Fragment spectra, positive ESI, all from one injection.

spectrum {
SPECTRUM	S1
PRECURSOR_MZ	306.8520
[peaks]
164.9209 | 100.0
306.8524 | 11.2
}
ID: Reads as inorganic or metal-containing ion. RT = 15 s Energy setting: 27.5.

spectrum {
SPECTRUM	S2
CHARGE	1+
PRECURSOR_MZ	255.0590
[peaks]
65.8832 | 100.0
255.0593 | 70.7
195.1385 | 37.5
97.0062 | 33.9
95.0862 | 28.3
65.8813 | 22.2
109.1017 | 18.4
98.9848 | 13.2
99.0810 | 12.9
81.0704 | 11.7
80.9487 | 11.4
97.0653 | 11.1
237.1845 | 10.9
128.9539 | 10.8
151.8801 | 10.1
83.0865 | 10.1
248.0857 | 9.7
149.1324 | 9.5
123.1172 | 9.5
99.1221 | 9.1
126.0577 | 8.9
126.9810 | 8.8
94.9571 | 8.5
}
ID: Unknown. RT = 16 s Energy setting: 27.5.

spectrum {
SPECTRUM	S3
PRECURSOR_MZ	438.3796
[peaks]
133.0863 | 100.0
89.0604 | 98.3
164.9207 | 76.7
239.1490 | 73.1 = C10H23O6+
97.0079 | 31.0
90.9771 | 19.8
149.1175 | 19.5 = C7H17O3+
234.9038 | 16.7
232.9083 | 16.5
80.9485 | 15.0
151.0974 | 13.5 = C6H15O4+
177.1121 | 13.5
166.9164 | 12.6
161.2057 | 12.1
158.9646 | 11.9
367.2521 | 11.7
97.0050 | 11.4
337.7013 | 11.2
57.0707 | 10.8 = C4H9+
157.0912 | 9.7
}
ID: C23H52NO6+; most likely C23H48O6 as [M+NH4]+. No structure assigned. Likely class: Organooxygen compounds. RT = 16 s Energy setting: 27.5.
Candidates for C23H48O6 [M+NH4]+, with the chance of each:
2-[2-[2-[2-(2-tridecoxyethoxy)ethoxy]ethoxy]ethoxy]ethanol, CCCCCCCCCCCCCOCCOCCOCCOCCOCCO: 0.14
CCCCCCCCCCCC(C)OCCOCCOCCOCCOCCO (in silico): 0.08
other: 0.78

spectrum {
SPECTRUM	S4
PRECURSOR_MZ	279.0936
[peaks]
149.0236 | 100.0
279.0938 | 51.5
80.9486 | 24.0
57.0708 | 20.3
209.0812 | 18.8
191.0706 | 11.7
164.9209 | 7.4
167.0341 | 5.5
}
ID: Ion formula probably C18H16OP+. Much of the strong signal is not assigned to this ion. The spectrum may be mixed. RT = 18 s Energy setting: 27.5.

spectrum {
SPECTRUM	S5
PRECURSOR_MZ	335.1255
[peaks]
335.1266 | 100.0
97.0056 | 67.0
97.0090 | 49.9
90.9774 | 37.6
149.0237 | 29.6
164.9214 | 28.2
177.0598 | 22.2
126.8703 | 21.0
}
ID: Composition C19H20NaO4+; not identified further. This ion alone may not settle the call. RT = 19 s Energy setting: 27.5.

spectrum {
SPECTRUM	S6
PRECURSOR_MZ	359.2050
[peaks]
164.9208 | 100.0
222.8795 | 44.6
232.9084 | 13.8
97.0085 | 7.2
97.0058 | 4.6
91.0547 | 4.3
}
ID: Ion formula probably C21H28NO4+. What was isolated is the M+1 isotope of that ion. RT = 15 s Energy setting: 27.5.

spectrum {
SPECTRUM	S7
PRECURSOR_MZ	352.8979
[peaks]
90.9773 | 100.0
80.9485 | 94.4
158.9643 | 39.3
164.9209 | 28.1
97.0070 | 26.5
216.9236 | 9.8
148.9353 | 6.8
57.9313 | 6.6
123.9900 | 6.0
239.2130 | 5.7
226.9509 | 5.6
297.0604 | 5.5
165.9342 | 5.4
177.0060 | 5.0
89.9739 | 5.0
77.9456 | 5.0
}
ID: Reads as inorganic or metal-containing ion. RT = 17 s Energy setting: 27.5.

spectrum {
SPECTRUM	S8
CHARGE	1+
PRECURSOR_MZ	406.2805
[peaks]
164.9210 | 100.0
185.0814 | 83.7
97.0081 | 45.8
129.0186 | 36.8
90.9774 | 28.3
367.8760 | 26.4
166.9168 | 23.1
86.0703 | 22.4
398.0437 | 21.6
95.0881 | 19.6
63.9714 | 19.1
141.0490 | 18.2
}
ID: Ion formula probably C20H40NO7+. The call may need more than this one scan. Much of the strong signal is not assigned to this ion. RT = 14 s Energy setting: 27.5.

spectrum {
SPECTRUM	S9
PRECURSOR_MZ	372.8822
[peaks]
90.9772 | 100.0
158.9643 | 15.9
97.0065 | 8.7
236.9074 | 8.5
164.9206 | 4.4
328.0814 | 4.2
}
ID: Reads as inorganic or metal-containing ion. RT = 17 s Energy setting: 27.5.

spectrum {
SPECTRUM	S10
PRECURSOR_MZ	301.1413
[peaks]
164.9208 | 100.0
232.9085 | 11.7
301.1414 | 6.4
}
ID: Composition C16H22NaO4+; not identified further. This ion alone may not settle the call. Much of the strong signal is not assigned to this ion. The spectrum may be mixed. RT = 17 s Energy setting: 27.5.

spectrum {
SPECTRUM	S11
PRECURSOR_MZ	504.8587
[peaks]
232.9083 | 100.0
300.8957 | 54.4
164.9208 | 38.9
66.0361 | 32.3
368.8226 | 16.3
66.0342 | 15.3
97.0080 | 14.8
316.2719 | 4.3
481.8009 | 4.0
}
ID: Reads as inorganic or metal-containing ion. RT = 20 s Energy setting: 27.5.

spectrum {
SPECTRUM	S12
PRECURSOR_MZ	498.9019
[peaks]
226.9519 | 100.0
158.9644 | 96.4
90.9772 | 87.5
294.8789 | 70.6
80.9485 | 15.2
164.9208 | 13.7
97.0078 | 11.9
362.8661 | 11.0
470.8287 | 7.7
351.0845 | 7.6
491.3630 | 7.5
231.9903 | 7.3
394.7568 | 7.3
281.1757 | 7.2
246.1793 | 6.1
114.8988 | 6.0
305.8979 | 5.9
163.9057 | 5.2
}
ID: Reads as inorganic or metal-containing ion. RT = 16 s Energy setting: 27.5.

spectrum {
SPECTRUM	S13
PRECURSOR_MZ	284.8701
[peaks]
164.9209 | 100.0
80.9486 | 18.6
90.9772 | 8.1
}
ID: Reads as inorganic or metal-containing ion. The spectrum may be mixed. RT = 14 s Energy setting: 27.5.

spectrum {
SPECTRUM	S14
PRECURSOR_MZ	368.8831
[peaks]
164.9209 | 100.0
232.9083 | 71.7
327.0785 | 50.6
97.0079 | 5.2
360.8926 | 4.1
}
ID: Reads as inorganic or metal-containing ion. RT = 13 s Energy setting: 27.5.

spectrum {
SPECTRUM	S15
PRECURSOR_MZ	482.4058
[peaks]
133.0862 | 100.0
89.0603 | 99.0
283.1756 | 27.9 = C12H27O7+
177.1126 | 26.2
220.9350 | 24.1
97.0063 | 23.6
164.9211 | 20.7
90.9772 | 18.4
278.8934 | 18.3
149.1172 | 14.1 = C7H17O3+
288.9221 | 12.3
80.9485 | 11.7
247.7424 | 10.2
58.9132 | 9.3
191.1932 | 9.3
167.2106 | 9.2
}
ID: C25H56NO7+; most likely C25H52O7 as [M+NH4]+. No structure assigned. This scan alone may not settle the call. RT = 17 s Energy setting: 27.5.
Candidates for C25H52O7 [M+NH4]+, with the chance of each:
CCCCCCCCCCCCCOCCOCCOCCOCCOCCOCCO: 0.26
CC(C)CCCCCCCCCCOCCOCCOCCOCCOCCOCCO: 0.04
CCCCCCCCCCCC(C)OCCOCCOCCOCCOCCOCCO (in silico): 0.03
other: 0.67

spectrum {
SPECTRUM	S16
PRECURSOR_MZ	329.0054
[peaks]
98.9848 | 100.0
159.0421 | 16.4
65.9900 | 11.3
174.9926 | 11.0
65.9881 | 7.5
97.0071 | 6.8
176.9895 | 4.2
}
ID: Ion formula probably C9H19Cl3O4P+. What was isolated is the M+2 isotope of that ion. RT = 13 s Energy setting: 27.5.

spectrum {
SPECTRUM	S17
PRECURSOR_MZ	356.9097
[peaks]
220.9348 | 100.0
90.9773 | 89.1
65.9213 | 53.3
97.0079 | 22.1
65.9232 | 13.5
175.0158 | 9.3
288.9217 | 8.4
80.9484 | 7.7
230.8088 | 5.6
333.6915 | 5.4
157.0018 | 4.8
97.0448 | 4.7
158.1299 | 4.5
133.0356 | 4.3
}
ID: Reads as inorganic or metal-containing ion. RT = 18 s Energy setting: 27.5.

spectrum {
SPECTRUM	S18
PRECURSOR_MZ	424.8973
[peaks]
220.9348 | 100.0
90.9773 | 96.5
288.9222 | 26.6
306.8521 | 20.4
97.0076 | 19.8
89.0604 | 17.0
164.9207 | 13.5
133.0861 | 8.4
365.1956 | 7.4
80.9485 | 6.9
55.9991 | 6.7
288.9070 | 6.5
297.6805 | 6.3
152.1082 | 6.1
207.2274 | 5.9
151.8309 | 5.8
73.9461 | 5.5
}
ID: Reads as inorganic or metal-containing ion. RT = 19 s Energy setting: 27.5.

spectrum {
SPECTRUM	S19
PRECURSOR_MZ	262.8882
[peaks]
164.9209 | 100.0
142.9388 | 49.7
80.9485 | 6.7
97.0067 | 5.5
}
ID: Reads as inorganic or metal-containing ion. RT = 16 s Energy setting: 27.5.

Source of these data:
Organism: Homo sapiens
Instrument: Thermo Q Exactive Orbitrap
Preparation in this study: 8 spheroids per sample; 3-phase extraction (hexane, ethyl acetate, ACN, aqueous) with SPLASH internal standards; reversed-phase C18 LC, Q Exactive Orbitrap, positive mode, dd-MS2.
This injection: material: Adipocyte spheroids; method: ACN phase; reversed phase C18; positive mode; strain: TERT-hWA; time: day 0; treatment: adipogenic differentiation cocktail; extract: ACN phase
Data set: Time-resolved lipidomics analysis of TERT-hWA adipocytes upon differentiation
